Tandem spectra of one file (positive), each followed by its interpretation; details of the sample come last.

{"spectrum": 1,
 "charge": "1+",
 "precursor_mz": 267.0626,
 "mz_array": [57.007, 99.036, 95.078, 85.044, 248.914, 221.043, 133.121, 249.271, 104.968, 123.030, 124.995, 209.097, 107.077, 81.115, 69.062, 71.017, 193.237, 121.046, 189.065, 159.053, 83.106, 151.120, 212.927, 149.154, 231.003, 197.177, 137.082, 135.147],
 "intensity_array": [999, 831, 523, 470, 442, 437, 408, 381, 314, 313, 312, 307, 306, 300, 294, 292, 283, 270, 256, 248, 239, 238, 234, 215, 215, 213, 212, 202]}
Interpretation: No confident formula. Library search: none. RT 121 s.

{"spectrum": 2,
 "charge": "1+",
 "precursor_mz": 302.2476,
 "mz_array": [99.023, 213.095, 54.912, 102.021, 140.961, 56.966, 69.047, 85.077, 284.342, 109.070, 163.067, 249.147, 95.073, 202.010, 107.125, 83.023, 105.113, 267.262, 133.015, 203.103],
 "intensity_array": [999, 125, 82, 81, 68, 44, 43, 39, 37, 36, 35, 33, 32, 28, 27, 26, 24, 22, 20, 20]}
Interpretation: Tentative composition C20H32NO+. RT 121 s.

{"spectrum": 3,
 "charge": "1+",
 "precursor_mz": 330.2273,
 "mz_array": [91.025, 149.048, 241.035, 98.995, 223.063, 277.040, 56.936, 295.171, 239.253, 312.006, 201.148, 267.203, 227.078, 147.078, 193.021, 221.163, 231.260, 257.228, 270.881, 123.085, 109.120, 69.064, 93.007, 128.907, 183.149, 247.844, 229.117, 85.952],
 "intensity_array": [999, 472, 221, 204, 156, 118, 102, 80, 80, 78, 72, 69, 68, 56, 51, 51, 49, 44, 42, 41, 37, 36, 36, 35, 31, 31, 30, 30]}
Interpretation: Tentative composition C17H32NO5+. This scan alone may not settle the call. RT 124 s.

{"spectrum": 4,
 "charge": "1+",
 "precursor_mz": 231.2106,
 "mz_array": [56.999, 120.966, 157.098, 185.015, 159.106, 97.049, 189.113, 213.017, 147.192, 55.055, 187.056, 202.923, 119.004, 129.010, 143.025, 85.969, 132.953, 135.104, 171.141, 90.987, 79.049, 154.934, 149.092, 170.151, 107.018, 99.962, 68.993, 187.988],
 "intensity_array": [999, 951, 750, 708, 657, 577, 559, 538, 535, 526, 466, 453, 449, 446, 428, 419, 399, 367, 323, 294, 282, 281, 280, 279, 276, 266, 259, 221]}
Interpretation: No confident formula. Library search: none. RT 121 s.

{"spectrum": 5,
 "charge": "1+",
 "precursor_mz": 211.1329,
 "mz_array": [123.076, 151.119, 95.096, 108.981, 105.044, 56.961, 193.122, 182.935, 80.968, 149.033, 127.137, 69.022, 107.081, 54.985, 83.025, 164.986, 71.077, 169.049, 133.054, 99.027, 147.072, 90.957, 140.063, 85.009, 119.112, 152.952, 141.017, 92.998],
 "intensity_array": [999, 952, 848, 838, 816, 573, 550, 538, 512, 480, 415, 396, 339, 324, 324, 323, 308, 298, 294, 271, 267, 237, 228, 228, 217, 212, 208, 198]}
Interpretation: Tentative composition C12H19O3+. Some main peaks are unassigned, so the spectrum may be mixed. RT 126 s.

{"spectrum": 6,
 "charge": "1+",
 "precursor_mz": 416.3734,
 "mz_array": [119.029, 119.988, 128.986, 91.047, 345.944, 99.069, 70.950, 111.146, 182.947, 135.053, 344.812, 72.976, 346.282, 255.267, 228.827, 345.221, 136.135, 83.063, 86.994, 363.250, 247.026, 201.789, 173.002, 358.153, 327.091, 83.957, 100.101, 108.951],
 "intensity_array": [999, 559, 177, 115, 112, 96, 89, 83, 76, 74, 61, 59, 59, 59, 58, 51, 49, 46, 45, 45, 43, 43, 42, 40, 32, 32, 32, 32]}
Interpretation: Tentative composition C24H50NO4+. Some main peaks are unassigned, so the spectrum may be mixed. RT 120 s.

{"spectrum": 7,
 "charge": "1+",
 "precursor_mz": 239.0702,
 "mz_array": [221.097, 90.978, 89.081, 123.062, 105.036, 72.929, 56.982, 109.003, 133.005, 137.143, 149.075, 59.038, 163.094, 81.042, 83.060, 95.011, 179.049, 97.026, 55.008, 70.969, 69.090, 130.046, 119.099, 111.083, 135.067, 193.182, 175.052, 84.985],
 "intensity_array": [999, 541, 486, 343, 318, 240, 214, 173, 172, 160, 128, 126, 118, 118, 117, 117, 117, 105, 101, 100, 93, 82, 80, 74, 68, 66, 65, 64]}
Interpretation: Losses from the precursor: C2H4O2 to 179.049. No confident formula. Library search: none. RT 129 s.

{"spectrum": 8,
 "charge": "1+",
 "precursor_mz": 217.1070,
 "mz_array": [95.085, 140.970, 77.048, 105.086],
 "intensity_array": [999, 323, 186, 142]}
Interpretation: Tentative composition C10H17O5+. RT 125 s.
Peak assignments: 95.085 = C7H11+

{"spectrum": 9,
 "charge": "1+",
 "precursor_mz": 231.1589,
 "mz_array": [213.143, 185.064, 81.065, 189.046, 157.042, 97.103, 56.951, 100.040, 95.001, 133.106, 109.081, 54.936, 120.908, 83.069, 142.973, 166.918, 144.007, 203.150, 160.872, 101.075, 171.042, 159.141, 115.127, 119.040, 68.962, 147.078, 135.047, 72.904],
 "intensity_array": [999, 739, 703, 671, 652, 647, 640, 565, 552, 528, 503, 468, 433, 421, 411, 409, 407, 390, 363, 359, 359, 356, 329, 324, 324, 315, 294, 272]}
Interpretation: Tentative composition C12H23O4+. Some main peaks are unassigned, so the spectrum may be mixed. RT 124 s.

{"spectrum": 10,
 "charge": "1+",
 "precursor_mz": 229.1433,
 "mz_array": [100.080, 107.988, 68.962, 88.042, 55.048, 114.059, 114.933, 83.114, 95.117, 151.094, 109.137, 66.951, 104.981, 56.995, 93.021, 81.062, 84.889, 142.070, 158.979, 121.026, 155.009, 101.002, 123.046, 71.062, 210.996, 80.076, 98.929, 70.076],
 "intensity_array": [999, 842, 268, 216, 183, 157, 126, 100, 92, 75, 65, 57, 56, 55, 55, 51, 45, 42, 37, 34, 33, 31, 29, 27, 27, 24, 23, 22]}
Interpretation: Tentative composition C12H21O4+. This ion alone may not settle the call. Some main peaks are unassigned, so the spectrum may be mixed. RT 124 s.

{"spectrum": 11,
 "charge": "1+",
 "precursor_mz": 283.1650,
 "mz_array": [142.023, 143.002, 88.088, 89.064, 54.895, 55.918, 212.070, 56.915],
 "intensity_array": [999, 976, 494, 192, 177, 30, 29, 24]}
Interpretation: Tentative composition C14H23N2O4+. This scan alone may not settle the call. Some main peaks are unassigned, so the spectrum may be mixed. RT 125 s.

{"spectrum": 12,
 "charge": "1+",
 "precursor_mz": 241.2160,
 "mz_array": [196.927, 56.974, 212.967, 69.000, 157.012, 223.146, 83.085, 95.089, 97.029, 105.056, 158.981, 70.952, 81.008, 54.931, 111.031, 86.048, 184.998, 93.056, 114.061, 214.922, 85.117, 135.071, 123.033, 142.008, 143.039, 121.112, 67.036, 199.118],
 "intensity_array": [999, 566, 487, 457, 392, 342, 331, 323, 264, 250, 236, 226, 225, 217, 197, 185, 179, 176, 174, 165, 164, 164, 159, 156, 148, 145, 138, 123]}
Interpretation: No confident formula. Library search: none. RT 127 s.

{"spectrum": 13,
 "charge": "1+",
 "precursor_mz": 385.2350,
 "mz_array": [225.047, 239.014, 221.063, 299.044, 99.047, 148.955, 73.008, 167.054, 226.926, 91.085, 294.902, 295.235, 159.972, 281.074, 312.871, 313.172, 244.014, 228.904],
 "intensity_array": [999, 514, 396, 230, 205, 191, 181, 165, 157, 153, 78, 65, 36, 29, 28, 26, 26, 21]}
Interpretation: Composition C22H34NaO4+; not identified further. This ion alone may not settle the call. Some main peaks are unassigned, so the spectrum may be mixed. RT 120 s.

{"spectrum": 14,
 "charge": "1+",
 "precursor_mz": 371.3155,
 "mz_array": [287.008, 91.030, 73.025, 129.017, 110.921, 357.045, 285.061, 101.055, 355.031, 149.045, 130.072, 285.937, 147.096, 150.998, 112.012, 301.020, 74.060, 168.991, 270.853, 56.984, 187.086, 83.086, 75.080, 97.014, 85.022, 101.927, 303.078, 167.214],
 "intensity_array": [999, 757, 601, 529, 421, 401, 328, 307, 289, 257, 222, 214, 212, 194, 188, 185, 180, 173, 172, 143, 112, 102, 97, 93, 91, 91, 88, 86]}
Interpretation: No confident formula. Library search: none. RT 120 s.

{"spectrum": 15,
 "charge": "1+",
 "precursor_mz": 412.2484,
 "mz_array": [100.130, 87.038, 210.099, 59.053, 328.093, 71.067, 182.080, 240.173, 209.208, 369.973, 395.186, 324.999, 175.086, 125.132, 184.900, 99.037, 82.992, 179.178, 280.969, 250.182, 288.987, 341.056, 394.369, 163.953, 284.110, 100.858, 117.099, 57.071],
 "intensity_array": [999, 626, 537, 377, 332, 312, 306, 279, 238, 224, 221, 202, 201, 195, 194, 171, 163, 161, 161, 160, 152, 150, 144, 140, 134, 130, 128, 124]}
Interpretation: Tentative composition C25H34NO4+. Some main peaks are unassigned, so the spectrum may be mixed. RT 129 s.

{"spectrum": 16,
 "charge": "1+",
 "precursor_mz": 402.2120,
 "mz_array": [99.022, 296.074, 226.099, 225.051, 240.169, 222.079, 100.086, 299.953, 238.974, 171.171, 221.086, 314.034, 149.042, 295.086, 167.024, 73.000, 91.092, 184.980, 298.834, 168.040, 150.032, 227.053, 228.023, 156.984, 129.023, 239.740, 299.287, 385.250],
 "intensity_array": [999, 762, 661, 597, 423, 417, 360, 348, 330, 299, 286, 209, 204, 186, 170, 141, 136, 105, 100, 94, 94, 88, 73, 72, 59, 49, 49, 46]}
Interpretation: Reads as siloxane background ion. This scan alone may not settle the call. RT 124 s.

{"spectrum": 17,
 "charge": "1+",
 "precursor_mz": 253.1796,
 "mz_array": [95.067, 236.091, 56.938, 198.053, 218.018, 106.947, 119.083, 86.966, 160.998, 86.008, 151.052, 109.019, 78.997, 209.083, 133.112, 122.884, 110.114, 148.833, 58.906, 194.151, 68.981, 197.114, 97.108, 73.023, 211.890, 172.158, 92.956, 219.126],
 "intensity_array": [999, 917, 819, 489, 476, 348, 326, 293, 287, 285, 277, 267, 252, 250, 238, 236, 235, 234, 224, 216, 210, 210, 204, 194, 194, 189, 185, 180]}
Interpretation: Tentative composition C15H25O3+. This ion alone may not settle the call. Some main peaks are unassigned, so the spectrum may be mixed. RT 125 s.

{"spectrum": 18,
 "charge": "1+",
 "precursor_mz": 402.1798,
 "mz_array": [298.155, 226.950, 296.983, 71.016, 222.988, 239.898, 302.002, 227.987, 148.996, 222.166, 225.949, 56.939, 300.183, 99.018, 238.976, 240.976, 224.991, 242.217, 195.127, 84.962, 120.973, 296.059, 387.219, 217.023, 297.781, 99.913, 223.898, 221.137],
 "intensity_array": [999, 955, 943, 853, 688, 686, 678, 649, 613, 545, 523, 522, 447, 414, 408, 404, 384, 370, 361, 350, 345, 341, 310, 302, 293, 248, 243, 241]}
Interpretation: No confident formula. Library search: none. RT 125 s.

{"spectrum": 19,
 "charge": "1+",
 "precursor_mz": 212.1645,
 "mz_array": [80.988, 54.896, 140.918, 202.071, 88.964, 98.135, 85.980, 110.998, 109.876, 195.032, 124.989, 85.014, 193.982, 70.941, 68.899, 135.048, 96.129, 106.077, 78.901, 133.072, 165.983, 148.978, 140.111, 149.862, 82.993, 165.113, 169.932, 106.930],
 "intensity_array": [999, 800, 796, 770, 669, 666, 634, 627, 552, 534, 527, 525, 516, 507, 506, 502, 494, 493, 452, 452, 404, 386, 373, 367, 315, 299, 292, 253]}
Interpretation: Tentative composition C12H22NO2+. RT 124 s.

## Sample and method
Organism or sample type: Homo sapiens
Mass spectrometer: Orbitrap Eclipse
Study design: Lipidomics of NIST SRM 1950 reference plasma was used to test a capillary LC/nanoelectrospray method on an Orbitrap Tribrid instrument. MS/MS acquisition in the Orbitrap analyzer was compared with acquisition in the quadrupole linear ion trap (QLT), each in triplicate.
Method: MS/MS in quadrupole linear ion trap
Material: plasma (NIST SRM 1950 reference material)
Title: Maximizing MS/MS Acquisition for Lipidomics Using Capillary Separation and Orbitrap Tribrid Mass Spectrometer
